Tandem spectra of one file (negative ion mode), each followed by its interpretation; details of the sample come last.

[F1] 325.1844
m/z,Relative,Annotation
183.0114,100,C8H7O3S- loss of C10H22
325.1833,84,C18H29O3S- precursor
184.0192,18,C8H8O3S-•
197.0271,9,C9H9O3S- loss of C9H20
198.0348,4,
170.0036,4,
79.9569,3,
59.0134,3,
119.0496,2,
Interpretation: [M-H]- of C18H30O3S; a weak lead is 4-dodecan-6-ylbenzenesulfonic acid, CCCCCCC(CCCCC)c1ccc(S(=O)(=O)O)cc1 or something close to it. tR 2.4 min. CE 35.
Possible structures for C18H30O3S [M-H]- (probability): 0.30 4-dodecan-3-ylbenzenesulfonic acid, CCCCCCCCCC(CC)c1ccc(S(=O)(=O)O)cc1 | 0.09 4-dodecan-2-ylbenzenesulfonic acid, CCCCCCCCCCC(C)c1ccc(S(=O)(=O)O)cc1 | 0.03 4-dodecan-6-ylbenzenesulfonic acid, CCCCCCC(CCCCC)c1ccc(S(=O)(=O)O)cc1 | 0.03 4-(4,6,8-trimethylnonan-3-yl)benzenesulfonic acid, CCC(c1ccc(S(=O)(=O)O)cc1)C(C)CC(C)CC(C)C | 0.55 other

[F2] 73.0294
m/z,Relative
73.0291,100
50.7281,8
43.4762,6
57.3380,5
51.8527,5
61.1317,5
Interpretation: Ion formula C3H5O2-; adduct and structure open. A better scan would help confirm this. tR 2.2 min. CE 35.

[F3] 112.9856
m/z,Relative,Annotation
68.9954,100,CF3- loss of CO2
40.0189,4,
85.0291,3,
57.0342,2,
Interpretation: Tentatively Trifluoroacetic acid, O=C(O)C(F)(F)F (C2HF3O2, [M-H]-). tR 2.7 min. CE 35.
Possible structures for C2HF3O2 [M-H]- (probability): 0.66 Trifluoroacetic acid, O=C(O)C(F)(F)F | 0.34 other

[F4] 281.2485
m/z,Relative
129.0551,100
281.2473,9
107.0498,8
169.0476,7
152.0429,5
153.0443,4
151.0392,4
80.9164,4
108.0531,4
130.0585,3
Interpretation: Ion formula C18H33O2-; adduct and structure open. A better scan would help confirm this. Much of the strong signal is not assigned to this ion. The spectrum may be mixed. tR 2.0 min. CE 35.

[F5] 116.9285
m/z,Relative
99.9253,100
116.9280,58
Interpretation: Reads as inorganic or metal-containing ion. A better scan would help confirm this. tR 2.0 min. CE 35.

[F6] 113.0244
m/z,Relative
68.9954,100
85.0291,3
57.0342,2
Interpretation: Likely formula C5H6O3 ([M-H]-, ion C5H5O3-). Much of the strong signal is not assigned to this ion. The spectrum may be mixed. tR 2.8 min. CE 35.

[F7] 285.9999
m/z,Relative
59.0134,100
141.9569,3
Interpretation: Low-mass fragments fit 59.0134 C2H3O2-. Formula candidates: C5H10N3O7P2- (58% of fragment height); C7H10Cl2N3O5- (71% of fragment height). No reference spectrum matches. tR 2.7 min. CE 35.

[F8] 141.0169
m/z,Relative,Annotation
59.0134,100,C2H3O2- loss of C2H3NaO2
Interpretation: Ion formula C4H6NaO4-; adduct and structure open. This ion alone may not settle the call. tR 2.0 min. CE 35.

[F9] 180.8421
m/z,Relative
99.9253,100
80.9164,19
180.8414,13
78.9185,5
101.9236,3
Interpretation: Reads as inorganic or metal-containing ion. tR 2.5 min. CE 35.

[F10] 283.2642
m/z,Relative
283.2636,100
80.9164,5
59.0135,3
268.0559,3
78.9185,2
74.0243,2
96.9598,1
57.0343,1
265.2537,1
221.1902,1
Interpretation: Ion formula C18H35O2-; adduct and structure open. tR 2.3 min. CE 35.

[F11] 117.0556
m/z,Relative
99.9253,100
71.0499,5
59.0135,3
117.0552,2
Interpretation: Ion formula C5H9O3-; adduct and structure open. This ion alone may not settle the call. Much of the strong signal is not assigned to this ion. The spectrum may be mixed. tR 2.8 min. CE 35.

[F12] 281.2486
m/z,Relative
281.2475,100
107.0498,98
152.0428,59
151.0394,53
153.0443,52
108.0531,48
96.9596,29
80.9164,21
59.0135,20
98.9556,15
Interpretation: Tentatively the lipid FA 18:1 (C18H34O2, [M-H]-). Much of the strong signal is not assigned to this ion. tR 2.8 min. CE 35.

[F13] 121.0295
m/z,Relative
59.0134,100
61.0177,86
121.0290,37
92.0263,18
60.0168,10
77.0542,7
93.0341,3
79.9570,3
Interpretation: Likely formula C7H6O2 ([M-H]-, ion C7H5O2-). tR 2.1 min. CE 35.

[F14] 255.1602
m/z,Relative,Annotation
193.1591,100,C13H21O- loss of CH2O3
255.1594,80,C14H23O4- precursor
237.1488,58,C14H21O3- loss of H2O
57.0342,45,C3H5O- loss of C11H18O3
59.0135,36,C2H3O2- loss of C12H20O2
85.0655,22,C5H9O- loss of C9H14O3
71.0499,11,C4H7O- loss of C10H16O3
83.0499,10,C5H7O- loss of C9H16O3
99.0811,10,C6H11O- loss of C8H12O3
97.0654,8,C6H9O- loss of C8H14O3
Interpretation: Tentatively the lipid FA 14:2;O2 (C14H24O4, [M-H]-). The spectrum may be mixed. tR 1.9 min. CE 35.

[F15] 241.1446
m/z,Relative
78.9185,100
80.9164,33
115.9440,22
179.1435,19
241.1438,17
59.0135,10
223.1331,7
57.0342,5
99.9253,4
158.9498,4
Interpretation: Likely formula C13H22O4 ([M-H]-, ion C13H21O4-). Much of the strong signal is not assigned to this ion. tR 2.6 min. CE 35.

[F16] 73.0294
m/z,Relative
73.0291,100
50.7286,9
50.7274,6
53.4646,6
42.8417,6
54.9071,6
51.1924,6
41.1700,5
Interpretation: Ion formula C3H5O2-; adduct and structure open. A better scan would help confirm this. tR 2.1 min. CE 35.

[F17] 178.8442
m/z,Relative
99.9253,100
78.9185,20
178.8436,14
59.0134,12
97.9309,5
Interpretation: Reads as inorganic or metal-containing ion. tR 2.6 min. CE 35.

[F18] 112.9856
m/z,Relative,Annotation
68.9954,100,CF3- loss of CO2
40.0189,4,
Interpretation: Tentatively Trifluoroacetic acid, O=C(O)C(F)(F)F (C2HF3O2, [M-H]-). tR 2.3 min. CE 35.
Possible structures for C2HF3O2 [M-H]- (probability): 0.66 Trifluoroacetic acid, O=C(O)C(F)(F)F | 0.34 other

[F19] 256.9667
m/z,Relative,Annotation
78.9185,100,Br- loss of C6H10O6
Interpretation: Best ion formula, uncertain: C6H10BrO6-. tR 2.6 min. CE 35.
Possible structures (probability): 0.09 3-bromo-5-(hydroxymethyl)oxolane-2,4-diol, OCC1OC(O)C(Br)C1O as [M+HCOO]- | 0.05 5-bromo-2,3,4-trihydroxypentanal, O=CC(O)C(O)C(O)CBr as [M+HCOO]- | 0.04 5-bromooxane-2,3,4-triol, OC1OCC(Br)C(O)C1O as [M+HCOO]- | 0.04 2,3,4,5,6-pentahydroxyhexanoyl bromide, O=C(Br)C(O)C(O)C(O)C(O)CO as [M-H]- | 0.78 other

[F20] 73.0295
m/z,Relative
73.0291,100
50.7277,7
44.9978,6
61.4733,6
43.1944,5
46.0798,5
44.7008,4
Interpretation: Ion formula C3H5O2-; adduct and structure open. A better scan would help confirm this. tR 2.8 min. CE 35.

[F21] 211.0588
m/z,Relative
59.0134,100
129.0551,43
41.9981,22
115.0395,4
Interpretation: Low-mass fragments fit 129.0551 C6H9O3-, 59.0134 C2H3O2-. No formula scored well. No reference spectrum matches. tR 2.0 min. CE 35.

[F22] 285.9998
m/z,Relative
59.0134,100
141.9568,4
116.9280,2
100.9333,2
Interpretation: Low-mass fragments fit 59.0134 C2H3O2-. Formula candidates: C5H10N3O7P2- (63% of fragment height); C6H10ClN3O6P- (68% of fragment height). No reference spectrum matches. tR 2.1 min. CE 35.

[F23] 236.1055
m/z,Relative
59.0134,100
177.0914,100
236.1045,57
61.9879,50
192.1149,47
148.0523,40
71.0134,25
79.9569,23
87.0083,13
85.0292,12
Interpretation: Mass differences fit CO2 to 192.1149. Low-mass fragments fit 87.0083 C3H3O3-, 85.0292 C4H5O2-, 71.0134 C3H3O2-, 59.0134 C2H3O2-. Formula candidates: C9H19NO4P- (81% of fragment height). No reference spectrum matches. tR 2.8 min. CE 35.

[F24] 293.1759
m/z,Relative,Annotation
221.1538,100,C14H21O2- loss of C3H4O2
220.1460,48,C14H20O2-•
236.1045,48,C13H16O4-•
96.9596,36,
193.1590,26,C13H21O- loss of C4H4O3
136.0887,19,C9H12O-•
192.1148,19,C12H16O2-•
71.0134,17,C3H3O2-
115.0395,16,C5H7O3- loss of C12H18O
177.0914,8,C11H13O2- loss of C6H12O2
Interpretation: Likely CC(C)(C)C1=CC(O)(CCC(=O)O)C=C(C(C)(C)C)C1=O or a close isomer (C17H26O4, [M-H]-). tR 2.3 min. CE 35.
Possible structures for C17H26O4 [M-H]- (probability): 0.48 CC(C)(C)C1=CC(O)(CCC(=O)O)C=C(C(C)(C)C)C1=O | 0.52 other

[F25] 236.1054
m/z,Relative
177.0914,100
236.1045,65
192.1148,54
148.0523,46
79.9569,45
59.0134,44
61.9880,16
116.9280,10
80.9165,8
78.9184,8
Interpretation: Mass differences fit CO2 to 192.1148. Low-mass fragments fit 59.0134 C2H3O2-. Formula candidates: C9H19NO4P- (73% of fragment height). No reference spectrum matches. tR 2.3 min. CE 35.

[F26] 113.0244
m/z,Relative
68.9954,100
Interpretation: Likely formula C5H6O3 ([M-H]-, ion C5H5O3-). Much of the strong signal is not assigned to this ion. The spectrum may be mixed. tR 2.3 min. CE 35.

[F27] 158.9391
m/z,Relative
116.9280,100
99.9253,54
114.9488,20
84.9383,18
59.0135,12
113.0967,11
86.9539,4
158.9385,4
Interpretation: Reads as inorganic or metal-containing ion. tR 2.3 min. CE 35.

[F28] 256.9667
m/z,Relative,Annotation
78.9185,100,Br- loss of C6H10O6
Interpretation: Best ion formula, uncertain: C6H10BrO6-. tR 2.5 min. CE 35.
Possible structures (probability): 0.09 3-bromo-5-(hydroxymethyl)oxolane-2,4-diol, OCC1OC(O)C(Br)C1O as [M+HCOO]- | 0.05 5-bromo-2,3,4-trihydroxypentanal, O=CC(O)C(O)C(O)CBr as [M+HCOO]- | 0.04 5-bromooxane-2,3,4-triol, OC1OCC(Br)C(O)C1O as [M+HCOO]- | 0.04 2,3,4,5,6-pentahydroxyhexanoyl bromide, O=C(Br)C(O)C(O)C(O)C(O)CO as [M-H]- | 0.78 other

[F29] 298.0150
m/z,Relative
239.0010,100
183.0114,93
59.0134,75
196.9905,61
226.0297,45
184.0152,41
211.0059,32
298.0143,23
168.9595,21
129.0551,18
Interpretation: Low-mass fragments fit 59.0134 C2H3O2-. No formula scored well. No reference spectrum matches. tR 2.1 min. CE 35.

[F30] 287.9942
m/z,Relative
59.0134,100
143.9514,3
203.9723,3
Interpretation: Low-mass fragments fit 59.0134 C2H3O2-. Formula candidates: C8H8N3O5P2- (94% of fragment height). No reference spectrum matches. tR 2.3 min. CE 35.

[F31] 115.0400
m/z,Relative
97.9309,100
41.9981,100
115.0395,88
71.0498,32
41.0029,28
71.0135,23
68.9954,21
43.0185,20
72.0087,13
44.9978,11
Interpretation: Ion formula C5H7O3-; adduct and structure open. tR 2.3 min. CE 35.

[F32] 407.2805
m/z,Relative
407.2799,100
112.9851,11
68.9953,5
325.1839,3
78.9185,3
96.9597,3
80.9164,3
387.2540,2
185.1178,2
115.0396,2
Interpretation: Best ion formula, uncertain: C24H39O5-. This spectrum alone may not be enough to confirm it. tR 2.2 min. CE 35.

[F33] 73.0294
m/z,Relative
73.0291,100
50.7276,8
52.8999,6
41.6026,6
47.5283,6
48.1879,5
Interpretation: Ion formula C3H5O2-; adduct and structure open. A better scan would help confirm this. tR 1.9 min. CE 35.

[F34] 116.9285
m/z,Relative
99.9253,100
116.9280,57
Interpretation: Reads as inorganic or metal-containing ion. A better scan would help confirm this. tR 1.9 min. CE 35.

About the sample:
Source: Homo sapiens
MS platform: Thermo Orbitrap Fusion Lumos Tribrid
Preparation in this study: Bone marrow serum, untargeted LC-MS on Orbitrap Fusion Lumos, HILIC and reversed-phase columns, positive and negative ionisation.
Material: bone marrow serum
Method: HILIC negative
Clinical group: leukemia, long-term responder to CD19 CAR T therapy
Treatment: CD19 CAR T cell therapy
Time: day 28 after CAR T infusion
Project: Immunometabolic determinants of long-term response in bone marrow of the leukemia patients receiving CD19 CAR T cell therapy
